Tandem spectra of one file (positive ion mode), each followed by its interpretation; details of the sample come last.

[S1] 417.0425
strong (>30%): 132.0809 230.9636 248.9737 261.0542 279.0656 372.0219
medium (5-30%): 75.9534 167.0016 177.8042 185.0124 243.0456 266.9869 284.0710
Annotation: Neutral losses: CH3NO to 372.0219. Fragments with one fitting formula: 132.0809 C9H10N+. No formula scored well. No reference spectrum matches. Eluted at 54 s.

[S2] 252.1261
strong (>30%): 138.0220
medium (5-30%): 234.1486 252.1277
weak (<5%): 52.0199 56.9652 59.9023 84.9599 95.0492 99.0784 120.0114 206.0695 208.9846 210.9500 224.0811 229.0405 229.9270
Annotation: Formula candidates: C10H22NO4S+, score 0.41. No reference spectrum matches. Eluted at 146 s.

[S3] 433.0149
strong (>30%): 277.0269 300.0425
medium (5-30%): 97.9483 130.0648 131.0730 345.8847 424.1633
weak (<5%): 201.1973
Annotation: Fragments with one fitting formula: 130.0648 C9H8N+. Formula candidates: C9H15N4O12P2+, score 0.13. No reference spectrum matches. Eluted at 54 s.

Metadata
Source: Mus musculus
Instrument: Q Exactive
Material: serum
Treatment: control (no sleep deprivation)
Method: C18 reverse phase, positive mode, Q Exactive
Strain: C57BL/6N
Health: healthy
Extract: methanol-water (4:1)
Dataset: ONR Primary - plasma
MassIVE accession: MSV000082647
